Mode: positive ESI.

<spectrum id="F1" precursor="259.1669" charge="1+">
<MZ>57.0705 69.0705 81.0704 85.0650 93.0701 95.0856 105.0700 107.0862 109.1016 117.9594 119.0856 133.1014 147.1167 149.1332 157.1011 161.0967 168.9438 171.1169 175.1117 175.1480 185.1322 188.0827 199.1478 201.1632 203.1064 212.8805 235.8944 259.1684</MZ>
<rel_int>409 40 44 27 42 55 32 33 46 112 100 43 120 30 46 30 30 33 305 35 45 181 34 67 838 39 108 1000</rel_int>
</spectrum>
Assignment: Low-mass fragments fit 147.1167 C11H15+, 133.1014 C10H13+, 119.0856 C9H11+, 109.1016 C8H13+, 95.0856 C7H11+, 93.0701 C7H9+, 81.0704 C6H9+, 57.0705 C4H9+. RT 439 s.

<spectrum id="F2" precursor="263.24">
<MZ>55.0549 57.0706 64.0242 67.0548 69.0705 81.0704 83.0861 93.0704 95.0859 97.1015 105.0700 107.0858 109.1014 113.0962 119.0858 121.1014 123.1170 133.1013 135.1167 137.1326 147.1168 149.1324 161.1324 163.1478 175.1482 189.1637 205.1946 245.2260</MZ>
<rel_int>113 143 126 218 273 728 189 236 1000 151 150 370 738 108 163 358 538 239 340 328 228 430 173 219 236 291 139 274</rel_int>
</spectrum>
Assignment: No confident match or formula. RT 438 s.

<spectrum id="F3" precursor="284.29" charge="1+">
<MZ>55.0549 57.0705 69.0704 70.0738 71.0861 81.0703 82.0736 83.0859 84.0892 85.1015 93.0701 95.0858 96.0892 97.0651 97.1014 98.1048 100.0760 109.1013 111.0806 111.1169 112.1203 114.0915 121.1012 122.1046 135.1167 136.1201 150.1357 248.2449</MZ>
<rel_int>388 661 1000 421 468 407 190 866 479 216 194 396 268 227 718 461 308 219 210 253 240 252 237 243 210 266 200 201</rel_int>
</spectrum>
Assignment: Low-mass fragments fit 83.0859 C6H11+, 81.0703 C6H9+, 71.0861 C5H11+, 69.0704 C5H9+, 57.0705 C4H9+. RT 437 s.

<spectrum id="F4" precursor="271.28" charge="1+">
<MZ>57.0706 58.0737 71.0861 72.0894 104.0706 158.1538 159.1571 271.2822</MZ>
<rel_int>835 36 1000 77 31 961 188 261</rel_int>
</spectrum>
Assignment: Low-mass fragments fit 71.0861 C5H11+. RT 435 s.

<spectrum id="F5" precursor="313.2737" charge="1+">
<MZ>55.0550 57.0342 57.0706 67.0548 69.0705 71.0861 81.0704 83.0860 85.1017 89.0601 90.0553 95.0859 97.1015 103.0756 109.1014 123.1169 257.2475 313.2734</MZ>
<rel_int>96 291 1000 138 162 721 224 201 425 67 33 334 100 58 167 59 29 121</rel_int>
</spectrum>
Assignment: Low-mass fragments fit 123.1169 C9H15+, 109.1014 C8H13+, 103.0756 C5H11O2+, 97.1015 C7H13+, 95.0859 C7H11+, 89.0601 C4H9O2+, 85.1017 C6H13+, 83.0860 C6H11+, 81.0704 C6H9+, 71.0861 C5H11+, 69.0705 C5H9+, 67.0548 C5H7+. RT 443 s.

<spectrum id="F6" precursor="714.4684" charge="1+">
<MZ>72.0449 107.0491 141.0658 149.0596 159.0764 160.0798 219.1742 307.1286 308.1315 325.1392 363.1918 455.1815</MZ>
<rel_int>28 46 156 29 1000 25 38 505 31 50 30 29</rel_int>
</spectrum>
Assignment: Low-mass fragments fit 159.0764 C6H11N2O3+, 141.0658 C6H9N2O2+. RT 436 s.

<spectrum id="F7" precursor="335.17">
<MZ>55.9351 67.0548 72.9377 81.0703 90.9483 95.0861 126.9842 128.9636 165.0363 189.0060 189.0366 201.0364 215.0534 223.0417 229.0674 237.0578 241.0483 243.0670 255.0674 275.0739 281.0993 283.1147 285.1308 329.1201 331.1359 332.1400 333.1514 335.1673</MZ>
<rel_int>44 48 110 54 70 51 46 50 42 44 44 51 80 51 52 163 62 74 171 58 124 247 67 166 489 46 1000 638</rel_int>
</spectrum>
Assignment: Low-mass fragments fit 95.0861 C7H11+, 81.0703 C6H9+. RT 440 s.

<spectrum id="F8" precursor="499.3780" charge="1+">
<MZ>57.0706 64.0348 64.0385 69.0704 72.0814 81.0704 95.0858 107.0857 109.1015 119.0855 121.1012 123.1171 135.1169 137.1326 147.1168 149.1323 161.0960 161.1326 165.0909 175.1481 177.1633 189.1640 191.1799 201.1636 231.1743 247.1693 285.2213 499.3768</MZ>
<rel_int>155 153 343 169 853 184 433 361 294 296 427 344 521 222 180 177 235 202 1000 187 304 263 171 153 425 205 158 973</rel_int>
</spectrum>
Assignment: Low-mass fragments fit 161.1326 C12H17+, 161.0960 C11H13O+, 149.1323 C11H17+, 147.1168 C11H15+, 137.1326 C10H17+, 135.1169 C10H15+, 123.1171 C9H15+, 121.1012 C9H13+, 119.0855 C9H11+, 109.1015 C8H13+, 107.0857 C8H11+, 95.0858 C7H11+, 81.0704 C6H9+, 72.0814 C4H10N+, 69.0704 C5H9+. RT 434 s.

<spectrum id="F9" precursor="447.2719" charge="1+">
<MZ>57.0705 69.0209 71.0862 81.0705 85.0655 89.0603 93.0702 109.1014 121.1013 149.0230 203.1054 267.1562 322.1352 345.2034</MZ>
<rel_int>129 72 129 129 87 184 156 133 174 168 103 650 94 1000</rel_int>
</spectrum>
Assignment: Low-mass fragments fit 121.1013 C9H13+, 109.1014 C8H13+, 93.0702 C7H9+, 89.0603 C4H9O2+, 85.0655 C5H9O+, 81.0705 C6H9+, 71.0862 C5H11+, 57.0705 C4H9+. Possible markers: 89.0603 (polyethylene glycol unit). RT 434 s.

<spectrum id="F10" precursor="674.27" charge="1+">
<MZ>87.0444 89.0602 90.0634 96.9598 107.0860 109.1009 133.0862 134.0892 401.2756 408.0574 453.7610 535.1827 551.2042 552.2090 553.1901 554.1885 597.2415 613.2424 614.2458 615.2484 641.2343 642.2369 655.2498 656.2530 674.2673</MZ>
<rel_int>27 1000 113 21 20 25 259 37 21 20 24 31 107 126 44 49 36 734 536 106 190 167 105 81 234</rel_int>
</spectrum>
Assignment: Low-mass fragments fit 133.0862 C6H13O3+, 89.0602 C4H9O2+. Possible markers: 133.0862 (polyethylene glycol unit), 89.0602 (polyethylene glycol unit). RT 442 s.

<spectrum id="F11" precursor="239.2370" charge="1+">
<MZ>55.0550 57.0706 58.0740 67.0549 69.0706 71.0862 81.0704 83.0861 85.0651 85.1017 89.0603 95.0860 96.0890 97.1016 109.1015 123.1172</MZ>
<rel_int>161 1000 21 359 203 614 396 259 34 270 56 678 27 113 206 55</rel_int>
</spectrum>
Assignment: Low-mass fragments fit 123.1172 C9H15+, 109.1015 C8H13+, 97.1016 C7H13+, 95.0860 C7H11+, 85.1017 C6H13+, 83.0861 C6H11+, 81.0704 C6H9+, 71.0862 C5H11+, 69.0706 C5H9+, 67.0549 C5H7+. RT 443 s.

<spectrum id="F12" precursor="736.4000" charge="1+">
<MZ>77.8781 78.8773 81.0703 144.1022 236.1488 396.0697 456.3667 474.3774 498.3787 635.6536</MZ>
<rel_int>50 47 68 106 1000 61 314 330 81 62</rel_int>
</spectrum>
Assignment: Low-mass fragments fit 144.1022 C7H14NO2+, 81.0703 C6H9+. RT 438 s.

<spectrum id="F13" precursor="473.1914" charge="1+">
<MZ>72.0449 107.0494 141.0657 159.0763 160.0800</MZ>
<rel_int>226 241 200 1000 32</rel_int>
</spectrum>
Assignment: Low-mass fragments fit 159.0763 C6H11N2O3+, 141.0657 C6H9N2O2+, 107.0494 C7H7O+, 72.0449 C3H6NO+. RT 436 s.

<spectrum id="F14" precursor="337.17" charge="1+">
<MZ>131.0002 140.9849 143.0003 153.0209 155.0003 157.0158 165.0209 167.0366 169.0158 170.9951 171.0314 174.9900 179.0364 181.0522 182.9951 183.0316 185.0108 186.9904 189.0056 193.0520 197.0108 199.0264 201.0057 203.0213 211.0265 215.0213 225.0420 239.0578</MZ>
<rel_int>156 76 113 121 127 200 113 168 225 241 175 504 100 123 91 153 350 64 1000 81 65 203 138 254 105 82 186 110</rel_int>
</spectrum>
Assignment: Reads as nickel adduct ion (NiC15H35O2S+). (p = 0.66). RT 439 s.

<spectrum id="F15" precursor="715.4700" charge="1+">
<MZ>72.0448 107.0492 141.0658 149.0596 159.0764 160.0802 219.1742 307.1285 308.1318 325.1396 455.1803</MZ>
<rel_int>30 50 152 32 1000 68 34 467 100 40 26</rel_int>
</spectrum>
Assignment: [M+NH4]+ of C40H60N2O8; best candidate, uncertain: Antioxidant 697, CC(C)(C)c1cc(CCC(=O)OCCNC(=O)C(=O)NCCOC(=O)CCc2cc(C(C)(C)C)c(O)c(C(C)(C)C)c2)cc(C(C)(C)C)c1O. The selected precursor is its M+1 isotope peak. (p = 0.70). RT 437 s.

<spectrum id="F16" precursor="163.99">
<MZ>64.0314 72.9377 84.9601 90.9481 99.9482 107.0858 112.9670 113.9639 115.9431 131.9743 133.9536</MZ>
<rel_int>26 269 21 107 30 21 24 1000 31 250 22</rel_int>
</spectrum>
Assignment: Reads as inorganic or metal-containing ion. (p = 0.80). RT 434 s.

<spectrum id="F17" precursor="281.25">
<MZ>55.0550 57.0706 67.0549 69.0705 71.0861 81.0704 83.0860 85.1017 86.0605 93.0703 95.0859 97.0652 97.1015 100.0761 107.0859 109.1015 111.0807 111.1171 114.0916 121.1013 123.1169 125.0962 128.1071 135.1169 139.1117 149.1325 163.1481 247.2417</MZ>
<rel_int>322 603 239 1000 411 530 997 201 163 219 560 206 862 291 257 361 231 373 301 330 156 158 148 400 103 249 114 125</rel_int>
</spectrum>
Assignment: Low-mass fragments fit 83.0860 C6H11+, 81.0704 C6H9+, 71.0861 C5H11+, 69.0705 C5H9+, 67.0549 C5H7+. RT 440 s.

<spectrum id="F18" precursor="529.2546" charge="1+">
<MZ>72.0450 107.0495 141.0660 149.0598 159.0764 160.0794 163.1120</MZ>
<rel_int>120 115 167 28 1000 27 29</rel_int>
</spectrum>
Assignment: Low-mass fragments fit 159.0764 C6H11N2O3+, 141.0660 C6H9N2O2+, 107.0495 C7H7O+, 72.0450 C3H6NO+. RT 436 s.

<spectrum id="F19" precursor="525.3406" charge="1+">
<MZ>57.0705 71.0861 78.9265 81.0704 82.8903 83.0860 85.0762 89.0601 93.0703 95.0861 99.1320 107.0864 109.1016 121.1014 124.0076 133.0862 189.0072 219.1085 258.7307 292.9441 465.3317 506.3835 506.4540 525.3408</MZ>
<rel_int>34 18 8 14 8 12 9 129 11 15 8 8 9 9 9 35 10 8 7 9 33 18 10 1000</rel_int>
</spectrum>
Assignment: Low-mass fragments fit 133.0862 C6H13O3+, 121.1014 C9H13+, 109.1016 C8H13+, 95.0861 C7H11+, 93.0703 C7H9+, 89.0601 C4H9O2+, 85.0762 C4H9N2+, 83.0860 C6H11+, 81.0704 C6H9+, 71.0861 C5H11+, 57.0705 C4H9+. Possible markers: 133.0862 (polyethylene glycol unit), 89.0601 (polyethylene glycol unit). RT 441 s.

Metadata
Source: Euphorbiaceae
Mass spectrometer: Q-Exactive Plus
Preparation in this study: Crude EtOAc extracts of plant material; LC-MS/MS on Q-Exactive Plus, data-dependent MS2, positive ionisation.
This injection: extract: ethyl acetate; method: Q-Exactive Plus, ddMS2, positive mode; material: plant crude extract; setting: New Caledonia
Study: New Caledonian Euphorbiaceae part2
